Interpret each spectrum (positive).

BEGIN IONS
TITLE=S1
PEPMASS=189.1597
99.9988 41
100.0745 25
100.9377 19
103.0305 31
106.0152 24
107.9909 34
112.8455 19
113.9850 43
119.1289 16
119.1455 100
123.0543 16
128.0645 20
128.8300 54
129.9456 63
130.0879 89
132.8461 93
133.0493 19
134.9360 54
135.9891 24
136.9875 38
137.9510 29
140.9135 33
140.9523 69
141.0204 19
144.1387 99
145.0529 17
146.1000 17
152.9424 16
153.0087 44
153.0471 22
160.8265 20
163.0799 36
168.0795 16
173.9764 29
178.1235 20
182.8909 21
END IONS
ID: Mass differences fit CH3NO to 144.1387. Low-mass fragments fit 119.1289 C4H15N4+. No formula scored well. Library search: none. It comes off at 768 s. Collision energy 15.

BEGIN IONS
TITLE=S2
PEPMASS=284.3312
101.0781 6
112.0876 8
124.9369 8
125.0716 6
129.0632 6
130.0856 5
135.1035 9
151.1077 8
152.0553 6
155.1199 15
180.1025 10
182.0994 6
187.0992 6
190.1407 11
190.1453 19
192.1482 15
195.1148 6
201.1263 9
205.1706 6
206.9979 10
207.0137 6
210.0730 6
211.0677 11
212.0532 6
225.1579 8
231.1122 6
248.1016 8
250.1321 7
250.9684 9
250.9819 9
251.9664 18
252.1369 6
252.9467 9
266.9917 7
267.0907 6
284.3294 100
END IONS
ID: No formula scored well. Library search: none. The spectrum may be mixed. It comes off at 574 s. Collision energy 15.

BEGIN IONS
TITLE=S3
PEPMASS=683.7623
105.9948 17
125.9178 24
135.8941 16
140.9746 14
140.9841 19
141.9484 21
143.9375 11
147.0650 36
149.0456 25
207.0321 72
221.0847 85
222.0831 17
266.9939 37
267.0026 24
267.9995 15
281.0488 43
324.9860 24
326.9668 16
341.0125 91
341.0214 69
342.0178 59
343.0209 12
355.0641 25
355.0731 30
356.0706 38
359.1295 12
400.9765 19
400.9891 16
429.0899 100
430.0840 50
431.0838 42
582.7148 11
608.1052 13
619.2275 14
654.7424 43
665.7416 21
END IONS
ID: Low-mass fragments fit 149.0456 C6H5N4O+, 147.0650 C6H11O4+. No formula scored well. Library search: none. The spectrum may be mixed. It comes off at 777 s. Collision energy 15.

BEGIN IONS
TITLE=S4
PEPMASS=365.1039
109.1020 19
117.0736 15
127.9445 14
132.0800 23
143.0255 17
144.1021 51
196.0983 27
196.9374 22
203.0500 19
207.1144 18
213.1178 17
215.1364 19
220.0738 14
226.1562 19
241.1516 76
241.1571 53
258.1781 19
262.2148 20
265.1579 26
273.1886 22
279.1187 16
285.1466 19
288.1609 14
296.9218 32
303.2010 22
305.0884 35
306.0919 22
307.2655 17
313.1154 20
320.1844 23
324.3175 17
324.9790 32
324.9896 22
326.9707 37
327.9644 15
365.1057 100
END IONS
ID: Mass differences fit SO3 to 285.1466. Low-mass fragments fit 144.1021 C7H14NO2+. No formula scored well. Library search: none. It comes off at 609 s. Collision energy 15.

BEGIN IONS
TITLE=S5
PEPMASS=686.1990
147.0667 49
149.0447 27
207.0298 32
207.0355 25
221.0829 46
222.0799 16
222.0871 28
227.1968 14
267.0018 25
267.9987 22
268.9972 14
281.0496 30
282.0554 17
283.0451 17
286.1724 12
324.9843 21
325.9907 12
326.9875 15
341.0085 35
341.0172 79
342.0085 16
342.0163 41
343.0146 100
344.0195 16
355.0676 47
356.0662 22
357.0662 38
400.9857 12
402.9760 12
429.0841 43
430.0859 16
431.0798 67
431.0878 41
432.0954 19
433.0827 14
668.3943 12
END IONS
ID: Low-mass fragments fit 149.0447 C5H9O5+, 147.0667 C7H7N4+. No formula scored well. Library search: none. The spectrum may be mixed. It comes off at 646 s. Collision energy 15.

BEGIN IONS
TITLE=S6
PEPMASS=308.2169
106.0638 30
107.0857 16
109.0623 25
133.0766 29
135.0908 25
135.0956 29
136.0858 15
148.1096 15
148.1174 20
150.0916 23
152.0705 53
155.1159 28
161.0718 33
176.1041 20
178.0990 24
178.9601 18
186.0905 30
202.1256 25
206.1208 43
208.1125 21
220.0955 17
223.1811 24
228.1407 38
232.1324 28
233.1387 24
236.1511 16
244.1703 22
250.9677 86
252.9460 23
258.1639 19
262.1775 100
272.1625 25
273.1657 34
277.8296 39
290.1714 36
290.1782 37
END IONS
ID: Low-mass fragments fit 107.0857 C8H11+. No formula scored well. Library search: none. The spectrum may be mixed. It comes off at 541 s. Collision energy 15.

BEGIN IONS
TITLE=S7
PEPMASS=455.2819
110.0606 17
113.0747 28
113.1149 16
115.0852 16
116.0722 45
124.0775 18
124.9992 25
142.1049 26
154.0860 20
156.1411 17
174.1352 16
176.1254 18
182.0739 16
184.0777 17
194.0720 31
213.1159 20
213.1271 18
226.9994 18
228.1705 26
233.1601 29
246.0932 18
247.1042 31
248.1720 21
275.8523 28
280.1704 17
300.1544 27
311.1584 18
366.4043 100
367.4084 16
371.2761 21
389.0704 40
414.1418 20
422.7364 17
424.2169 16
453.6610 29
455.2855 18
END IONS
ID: Reads as multiply charged ion. This ion alone may not settle the call. The spectrum may be mixed. It comes off at 542 s. Collision energy 15.

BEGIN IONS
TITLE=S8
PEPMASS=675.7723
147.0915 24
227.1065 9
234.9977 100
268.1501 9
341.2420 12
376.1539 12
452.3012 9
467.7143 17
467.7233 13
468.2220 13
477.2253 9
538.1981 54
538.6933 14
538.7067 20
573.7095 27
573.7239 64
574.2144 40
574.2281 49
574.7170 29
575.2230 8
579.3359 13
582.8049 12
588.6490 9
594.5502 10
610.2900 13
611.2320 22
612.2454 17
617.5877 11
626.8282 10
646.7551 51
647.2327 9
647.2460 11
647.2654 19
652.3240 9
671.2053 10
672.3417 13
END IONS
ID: Reads as multiply charged ion. This ion alone may not settle the call. The spectrum may be mixed. It comes off at 766 s. Collision energy 15.

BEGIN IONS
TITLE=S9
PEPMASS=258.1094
100.0746 28 C5H10NO+
104.1059 86 C5H14NO+
104.1108 11
105.1112 8
112.1153 11
115.0524 8
123.0760 6
124.9966 16
125.0016 100
127.0526 5 C3H12O3P+
129.0658 7
144.1026 25 C7H14NO2+
144.1061 9
146.0944 7
160.0390 5
165.0667 11 C6H14O3P+
166.0629 14 C5H13NO3P+
169.1352 5
170.0967 6
173.0683 7
173.0918 6
175.0815 5
184.0696 6
184.0736 16 C5H15NO4P+
185.0777 10
198.0965 6
203.0580 6
203.1863 6
207.0829 6
216.1240 6
218.9275 8
219.1044 6
229.1351 8
239.1078 5
246.1777 11
258.1133 8
END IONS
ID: The ion is C8H21NO6P+. This scan alone may not settle the call. It comes off at 619 s. Collision energy 15.

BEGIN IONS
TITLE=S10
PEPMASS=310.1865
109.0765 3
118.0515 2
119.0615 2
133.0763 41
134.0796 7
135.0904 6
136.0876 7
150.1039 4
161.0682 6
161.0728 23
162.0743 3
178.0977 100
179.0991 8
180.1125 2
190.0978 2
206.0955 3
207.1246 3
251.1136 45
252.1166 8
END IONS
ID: Mass differences fit C3H9N to 251.1136. Low-mass fragments fit 133.0763 C8H9N2+. Tentative formulas, best first: C14H24N5O3+ (score 0.47, explains 64%). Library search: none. It comes off at 799 s. Collision energy 15.

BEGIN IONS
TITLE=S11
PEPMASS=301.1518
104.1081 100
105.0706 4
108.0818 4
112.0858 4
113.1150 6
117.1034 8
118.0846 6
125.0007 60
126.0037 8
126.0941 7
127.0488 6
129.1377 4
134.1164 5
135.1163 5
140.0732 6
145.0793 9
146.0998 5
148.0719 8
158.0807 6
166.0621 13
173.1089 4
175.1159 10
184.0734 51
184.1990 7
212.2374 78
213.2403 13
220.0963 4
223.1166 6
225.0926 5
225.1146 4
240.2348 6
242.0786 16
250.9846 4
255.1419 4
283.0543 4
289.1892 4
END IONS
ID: Mass differences fit C3H9N to 242.0786. Low-mass fragments fit 158.0807 C7H12NO3+. No formula scored well. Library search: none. It comes off at 766 s. Collision energy 15.

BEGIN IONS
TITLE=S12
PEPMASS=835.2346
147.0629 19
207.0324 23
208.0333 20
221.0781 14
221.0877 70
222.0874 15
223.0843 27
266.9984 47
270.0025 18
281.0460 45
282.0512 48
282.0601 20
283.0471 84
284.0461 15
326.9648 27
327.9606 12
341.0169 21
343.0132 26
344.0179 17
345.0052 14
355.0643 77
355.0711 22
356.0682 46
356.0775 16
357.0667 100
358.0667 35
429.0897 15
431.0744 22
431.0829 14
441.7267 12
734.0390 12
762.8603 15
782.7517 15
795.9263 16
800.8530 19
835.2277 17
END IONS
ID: Reads as siloxane background ion. The spectrum may be mixed. It comes off at 481 s. Collision energy 15.

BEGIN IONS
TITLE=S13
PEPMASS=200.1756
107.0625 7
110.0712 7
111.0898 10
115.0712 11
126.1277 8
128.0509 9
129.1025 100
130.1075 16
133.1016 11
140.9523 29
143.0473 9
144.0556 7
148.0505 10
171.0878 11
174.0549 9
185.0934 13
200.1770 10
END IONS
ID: Low-mass fragments fit 129.1025 C6H13N2O+, 126.1277 C8H16N+. No formula scored well. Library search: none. It comes off at 488 s. Collision energy 15.

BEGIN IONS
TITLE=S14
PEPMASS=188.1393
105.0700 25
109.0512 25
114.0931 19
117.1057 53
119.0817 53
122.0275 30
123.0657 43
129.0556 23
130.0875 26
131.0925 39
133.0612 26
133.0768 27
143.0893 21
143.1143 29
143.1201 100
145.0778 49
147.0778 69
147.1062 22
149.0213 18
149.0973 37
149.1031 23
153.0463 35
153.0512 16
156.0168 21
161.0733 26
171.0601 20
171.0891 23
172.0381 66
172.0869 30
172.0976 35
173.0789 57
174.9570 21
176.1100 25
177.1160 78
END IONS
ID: Low-mass fragments fit 119.0817 C4H11N2O2+. No formula scored well. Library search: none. It comes off at 586 s. Collision energy 15.

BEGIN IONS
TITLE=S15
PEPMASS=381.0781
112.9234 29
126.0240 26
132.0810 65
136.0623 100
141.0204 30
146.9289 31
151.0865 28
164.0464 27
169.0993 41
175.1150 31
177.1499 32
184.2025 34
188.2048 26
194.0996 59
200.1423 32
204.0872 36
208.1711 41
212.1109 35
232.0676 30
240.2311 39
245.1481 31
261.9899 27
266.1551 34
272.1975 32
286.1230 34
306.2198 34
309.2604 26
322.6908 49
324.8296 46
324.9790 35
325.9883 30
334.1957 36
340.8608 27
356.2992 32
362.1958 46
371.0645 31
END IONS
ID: Low-mass fragments fit 151.0865 C8H11N2O+, 132.0810 C9H10N+. No formula scored well. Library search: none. It comes off at 602 s. Collision energy 15.

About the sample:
Instrument: Waters SYNAPT G2-S
